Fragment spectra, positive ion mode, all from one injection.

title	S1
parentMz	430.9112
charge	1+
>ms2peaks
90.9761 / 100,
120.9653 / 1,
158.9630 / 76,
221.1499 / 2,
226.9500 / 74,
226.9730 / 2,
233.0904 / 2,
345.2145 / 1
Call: Reads as salt cluster ion (C6H6O12Na7+). Confidence 0.84. Retention 375 s.

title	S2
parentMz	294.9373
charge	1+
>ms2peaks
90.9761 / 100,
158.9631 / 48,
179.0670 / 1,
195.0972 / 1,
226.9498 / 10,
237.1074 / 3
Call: Reads as inorganic or metal-containing ion. Confidence 0.80. Retention 375 s.

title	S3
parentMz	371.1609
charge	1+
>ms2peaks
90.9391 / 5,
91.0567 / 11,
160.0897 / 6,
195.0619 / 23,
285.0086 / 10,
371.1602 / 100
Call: Reads as siloxane background ion. A better scan would help confirm this. Confidence 0.90. Retention 376 s.

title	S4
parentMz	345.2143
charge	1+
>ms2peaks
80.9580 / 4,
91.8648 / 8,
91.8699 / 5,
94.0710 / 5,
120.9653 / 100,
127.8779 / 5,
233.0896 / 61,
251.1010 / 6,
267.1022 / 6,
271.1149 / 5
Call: Composition C16H35NaO4P+; not identified further. Retention 376 s.

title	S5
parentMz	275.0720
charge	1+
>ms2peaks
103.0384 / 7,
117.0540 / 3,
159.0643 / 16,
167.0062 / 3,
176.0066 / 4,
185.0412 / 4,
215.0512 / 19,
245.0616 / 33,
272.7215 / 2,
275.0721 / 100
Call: Ion formula probably C9H16NaO8+. Confidence 0.62. Retention 379 s.
Structure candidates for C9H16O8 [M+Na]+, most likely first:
acetyloxymethoxymethoxymethoxymethoxymethyl acetate, CC(=O)OCOCOCOCOCOC(C)=O (28%)
something else (72%)
Peak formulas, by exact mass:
103.0384: C4H7O3+
117.0540: C5H9O3+
159.0643: C7H11O4+
185.0412: C6H10NaO5+ (loss of C3H6O3)
215.0512: C7H12NaO6+ (loss of C2H4O2)
245.0616: C8H14NaO7+ (loss of CH2O)
275.0721: C9H16NaO8+ (precursor)

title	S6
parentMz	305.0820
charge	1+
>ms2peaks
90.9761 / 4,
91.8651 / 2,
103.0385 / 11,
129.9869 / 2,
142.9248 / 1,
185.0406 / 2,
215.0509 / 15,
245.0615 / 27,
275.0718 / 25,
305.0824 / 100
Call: Ion formula probably C10H18NaO9+. Confidence 0.62. Retention 379 s.
Peak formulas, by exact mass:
103.0385: C4H7O3+
185.0406: C6H10NaO5+
215.0509: C7H12NaO6+ (loss of C3H6O3)
245.0615: C8H14NaO7+ (loss of C2H4O2)
275.0718: C9H16NaO8+ (loss of CH2O)
305.0824: C10H18NaO9+ (precursor)

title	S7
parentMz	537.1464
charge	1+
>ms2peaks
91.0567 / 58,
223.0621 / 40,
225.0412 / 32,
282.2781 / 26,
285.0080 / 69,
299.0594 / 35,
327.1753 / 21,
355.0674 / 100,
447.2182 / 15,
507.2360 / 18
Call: Reads as siloxane background ion. Confidence 0.95. Retention 381 s.

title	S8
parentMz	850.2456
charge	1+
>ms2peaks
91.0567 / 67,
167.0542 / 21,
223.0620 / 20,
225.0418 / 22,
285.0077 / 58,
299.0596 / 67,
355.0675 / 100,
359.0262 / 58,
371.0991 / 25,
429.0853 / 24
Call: Reads as siloxane background ion. Confidence 0.95. Retention 381 s.

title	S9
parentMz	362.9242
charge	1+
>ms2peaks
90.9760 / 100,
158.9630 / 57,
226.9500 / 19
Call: Reads as inorganic or metal-containing ion. Confidence 0.80. Retention 382 s.

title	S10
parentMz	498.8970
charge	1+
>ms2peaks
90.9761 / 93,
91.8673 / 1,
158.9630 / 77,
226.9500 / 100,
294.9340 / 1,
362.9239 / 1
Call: Reads as salt cluster ion (C7H3O10F6Na6+). Confidence 0.96. Retention 387 s.

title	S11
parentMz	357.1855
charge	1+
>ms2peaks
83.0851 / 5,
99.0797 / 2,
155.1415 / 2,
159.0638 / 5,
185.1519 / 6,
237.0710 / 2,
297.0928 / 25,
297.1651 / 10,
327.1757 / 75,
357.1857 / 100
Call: Ion formula probably C16H30NaO7+. Confidence 0.62. Retention 390 s.
Peak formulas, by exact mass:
83.0851: C6H11+
159.0638: C7H11O4+
185.1519: C11H21O2+
297.1651: C14H26NaO5+ (loss of C2H4O2)
327.1757: C15H28NaO6+ (loss of CH2O)
357.1857: C16H30NaO7+ (precursor)

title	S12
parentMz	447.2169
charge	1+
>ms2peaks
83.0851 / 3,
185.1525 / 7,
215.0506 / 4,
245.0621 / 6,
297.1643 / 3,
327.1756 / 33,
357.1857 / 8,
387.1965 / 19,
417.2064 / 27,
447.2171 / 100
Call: Ion formula probably C19H36NaO10+. This ion alone may not settle the call. Confidence 0.67. Retention 391 s.
Peak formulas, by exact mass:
83.0851: C6H11+
185.1525: C11H21O2+
215.0506: C7H12NaO6+
245.0621: C8H14NaO7+
297.1643: C14H26NaO5+
327.1756: C15H28NaO6+
357.1857: C16H30NaO7+ (loss of C3H6O3)
387.1965: C17H32NaO8+ (loss of C2H4O2)
417.2064: C18H34NaO9+ (loss of CH2O)
447.2171: C19H36NaO10+ (precursor)

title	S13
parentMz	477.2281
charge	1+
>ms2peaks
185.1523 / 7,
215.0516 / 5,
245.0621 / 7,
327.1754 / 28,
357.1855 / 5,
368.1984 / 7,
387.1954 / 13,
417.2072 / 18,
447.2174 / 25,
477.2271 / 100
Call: Ion formula probably C20H38NaO11+. Confidence 0.66. Retention 392 s.
Peak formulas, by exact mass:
185.1523: C11H21O2+
215.0516: C7H12NaO6+
245.0621: C8H14NaO7+
327.1754: C15H28NaO6+
357.1855: C16H30NaO7+
387.1954: C17H32NaO8+ (loss of C3H6O3)
417.2072: C18H34NaO9+ (loss of C2H4O2)
447.2174: C19H36NaO10+ (loss of CH2O)
477.2271: C20H38NaO11+ (precursor)

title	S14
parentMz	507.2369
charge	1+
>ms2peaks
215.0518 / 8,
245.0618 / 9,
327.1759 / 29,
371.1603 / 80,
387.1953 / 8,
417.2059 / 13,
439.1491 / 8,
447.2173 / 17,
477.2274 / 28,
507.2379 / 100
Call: Ion formula probably C21H40NaO12+. This ion alone may not settle the call. Confidence 0.75. Retention 393 s.
Peak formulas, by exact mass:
215.0518: C7H12NaO6+
245.0618: C8H14NaO7+
327.1759: C15H28NaO6+
387.1953: C17H32NaO8+
417.2059: C18H34NaO9+ (loss of C3H6O3)
447.2173: C19H36NaO10+ (loss of C2H4O2)
477.2274: C20H38NaO11+ (loss of CH2O)
507.2379: C21H40NaO12+ (precursor)

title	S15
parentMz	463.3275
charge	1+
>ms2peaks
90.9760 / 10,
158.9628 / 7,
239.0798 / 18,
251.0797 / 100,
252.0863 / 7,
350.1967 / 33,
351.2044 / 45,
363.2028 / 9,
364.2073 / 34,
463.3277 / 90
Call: [M+H]+ of C30H42N2O2; a weak lead is 1,4-bis(octylamino)anthracene-9,10-dione, CCCCCCCCNc1ccc(NCCCCCCCC)c2c1C(=O)c1ccccc1C2=O or something close to it. Likely class: Anthracenes. Confidence 0.53. Retention 394 s.
Structure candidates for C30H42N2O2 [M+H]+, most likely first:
1,4-bis(octylamino)anthracene-9,10-dione, CCCCCCCCNc1ccc(NCCCCCCCC)c2c1C(=O)c1ccccc1C2=O (26%)
1,4-bis(2-ethylhexylamino)anthracene-9,10-dione, CCCCC(CC)CNc1ccc(NCC(CC)CCCC)c2c1C(=O)c1ccccc1C2=O (26%)
something else (48%)
Peak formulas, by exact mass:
239.0798: C14H11N2O2+
251.0797: C15H11N2O2+
350.1967: C22H26N2O2+•
351.2044: C22H27N2O2+
363.2028: C23H27N2O2+
463.3277: C30H43N2O2+ (precursor)

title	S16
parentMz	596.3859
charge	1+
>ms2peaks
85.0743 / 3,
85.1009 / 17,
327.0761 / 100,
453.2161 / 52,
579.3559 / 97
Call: Ion C36H55NO4P+, likely [M+NH4]+ of C36H51O4P; structure open. Likely class: Organic phosphoric acids and derivatives. Confidence 0.77. Retention 394 s.
Peak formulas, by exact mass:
85.1009: C6H13+
327.0761: C18H16O4P+
453.2161: C27H34O4P+
579.3559: C36H52O4P+ (loss of NH3)

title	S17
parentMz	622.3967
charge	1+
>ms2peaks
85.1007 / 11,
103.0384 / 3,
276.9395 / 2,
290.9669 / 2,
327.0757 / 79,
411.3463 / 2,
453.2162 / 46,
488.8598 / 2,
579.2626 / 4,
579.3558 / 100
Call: Formula candidates: C40H52N3O3+ (78% of fragment height). Retention 396 s.

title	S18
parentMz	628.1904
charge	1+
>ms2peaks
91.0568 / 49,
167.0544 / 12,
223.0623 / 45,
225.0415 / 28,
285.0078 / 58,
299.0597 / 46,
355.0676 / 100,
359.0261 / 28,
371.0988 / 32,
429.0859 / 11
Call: Reads as siloxane background ion. Confidence 0.95. Retention 397 s.

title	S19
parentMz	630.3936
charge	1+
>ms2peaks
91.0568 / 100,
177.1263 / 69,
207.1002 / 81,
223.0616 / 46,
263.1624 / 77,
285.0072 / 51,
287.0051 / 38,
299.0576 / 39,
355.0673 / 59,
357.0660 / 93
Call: Ion formula probably C36H56NO8+. Retention 399 s.

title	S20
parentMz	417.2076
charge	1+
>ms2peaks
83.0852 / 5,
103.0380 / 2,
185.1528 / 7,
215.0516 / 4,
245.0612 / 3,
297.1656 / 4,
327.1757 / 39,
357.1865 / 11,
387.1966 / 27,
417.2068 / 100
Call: Ion C18H34NaO9+, likely [M+Na]+ of C18H34O9; structure open. This ion alone may not settle the call. Confidence 0.78. Retention 402 s.
Peak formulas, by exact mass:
83.0852: C6H11+
103.0380: C4H7O3+
185.1528: C11H21O2+
215.0516: C7H12NaO6+
245.0612: C8H14NaO7+
297.1656: C14H26NaO5+
327.1757: C15H28NaO6+ (loss of C3H6O3)
357.1865: C16H30NaO7+ (loss of C2H4O2)
387.1966: C17H32NaO8+ (loss of CH2O)
417.2068: C18H34NaO9+ (precursor)

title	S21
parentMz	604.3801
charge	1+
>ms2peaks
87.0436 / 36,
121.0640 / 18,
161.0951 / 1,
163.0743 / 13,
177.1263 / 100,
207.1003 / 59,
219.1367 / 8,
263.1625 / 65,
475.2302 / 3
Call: Likely Cc1cc(CCC(=O)OCCOCCOCCOC(=O)CCc2cc(C)c(O)c(C(C)(C)C)c2)cc(C(C)(C)C)c1O (C34H50O8, [M+NH4]+). Likely class: Benzene and substituted derivatives. Confidence 0.85. Retention 403 s.
Structure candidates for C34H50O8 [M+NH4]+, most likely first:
Cc1cc(CCC(=O)OCCOCCOCCOC(=O)CCc2cc(C)c(O)c(C(C)(C)C)c2)cc(C(C)(C)C)c1O (85%)
something else (15%)
Peak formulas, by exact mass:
87.0436: C4H7O2+
121.0640: C8H9O+
163.0743: C10H11O2+
177.1263: C12H17O+ (*Cc1cc(C)c(O)c(C(C)(C)C)c1)
207.1003: C12H15O3+
219.1367: C14H19O2+ (*C(=O)CCc1cc(C)c(O)c(C(C)(C)C)c1)
263.1625: C16H23O3+ (*CCOC(=O)CCc1cc(C)c(O)c(C(C)(C)C)c1)

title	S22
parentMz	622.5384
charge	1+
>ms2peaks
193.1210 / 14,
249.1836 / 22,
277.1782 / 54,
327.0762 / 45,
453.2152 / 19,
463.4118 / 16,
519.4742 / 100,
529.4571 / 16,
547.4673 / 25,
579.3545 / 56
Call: Ion formula probably C38H72NO5+. A better scan would help confirm this. Confidence 0.72. Retention 408 s.
Peak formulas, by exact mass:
193.1210: C12H17O2+
249.1836: C16H25O2+
277.1782: C17H25O3+
463.4118: C30H55O3+
519.4742: C34H63O3+
529.4571: C35H61O3+ (loss of C3H11NO2)
547.4673: C35H63O4+ (loss of C3H9NO)

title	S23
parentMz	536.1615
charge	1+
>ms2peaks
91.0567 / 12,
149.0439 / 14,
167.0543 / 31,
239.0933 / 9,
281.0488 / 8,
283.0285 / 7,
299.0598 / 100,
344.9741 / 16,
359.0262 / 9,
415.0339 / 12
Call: Reads as siloxane background ion. Confidence 0.95. Retention 410 s.

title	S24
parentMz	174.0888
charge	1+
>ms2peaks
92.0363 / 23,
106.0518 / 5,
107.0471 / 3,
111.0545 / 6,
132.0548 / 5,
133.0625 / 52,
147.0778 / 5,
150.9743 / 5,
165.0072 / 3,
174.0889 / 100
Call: Losses from the precursor: HCN to 147.0778. Retention 411 s.

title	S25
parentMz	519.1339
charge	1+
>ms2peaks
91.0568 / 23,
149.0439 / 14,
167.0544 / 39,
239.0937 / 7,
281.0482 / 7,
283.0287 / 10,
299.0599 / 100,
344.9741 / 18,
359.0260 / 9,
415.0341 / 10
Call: Reads as siloxane background ion. Confidence 0.95. Retention 411 s.

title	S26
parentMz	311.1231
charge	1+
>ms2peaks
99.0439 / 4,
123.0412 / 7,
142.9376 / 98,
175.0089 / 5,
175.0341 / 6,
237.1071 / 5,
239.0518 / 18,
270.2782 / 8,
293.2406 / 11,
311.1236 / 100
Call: Ion formula probably C14H19N2O6+. The call may need more than this one scan. Retention 412 s.

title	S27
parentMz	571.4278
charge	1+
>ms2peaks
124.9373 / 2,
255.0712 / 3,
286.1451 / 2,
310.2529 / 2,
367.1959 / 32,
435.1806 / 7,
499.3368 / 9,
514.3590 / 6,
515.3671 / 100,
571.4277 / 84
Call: Losses from the precursor: C4H8 to 515.3671. Formula candidates: C31H59N2O7+ (59% of fragment height). Retention 413 s.

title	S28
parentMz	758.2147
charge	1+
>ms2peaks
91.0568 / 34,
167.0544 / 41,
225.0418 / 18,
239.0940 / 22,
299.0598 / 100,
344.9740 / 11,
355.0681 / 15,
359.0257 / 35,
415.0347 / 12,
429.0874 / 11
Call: Reads as siloxane background ion. Confidence 0.95. Retention 416 s.

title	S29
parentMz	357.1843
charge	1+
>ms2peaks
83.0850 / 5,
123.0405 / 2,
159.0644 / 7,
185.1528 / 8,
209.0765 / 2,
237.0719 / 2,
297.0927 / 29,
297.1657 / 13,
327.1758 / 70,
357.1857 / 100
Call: Ion formula probably C16H30NaO7+. Confidence 0.62. Retention 416 s.
Peak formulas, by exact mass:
83.0850: C6H11+
159.0644: C7H11O4+
185.1528: C11H21O2+
297.1657: C14H26NaO5+ (loss of C2H4O2)
327.1758: C15H28NaO6+ (loss of CH2O)
357.1857: C16H30NaO7+ (precursor)

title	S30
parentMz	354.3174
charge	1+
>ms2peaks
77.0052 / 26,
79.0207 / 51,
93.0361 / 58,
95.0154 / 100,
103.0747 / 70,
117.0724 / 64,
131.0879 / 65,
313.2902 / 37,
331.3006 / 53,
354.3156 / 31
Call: No annotation. Retention 417 s.

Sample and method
Instrument: Q Exactive
Run type: blank
Project: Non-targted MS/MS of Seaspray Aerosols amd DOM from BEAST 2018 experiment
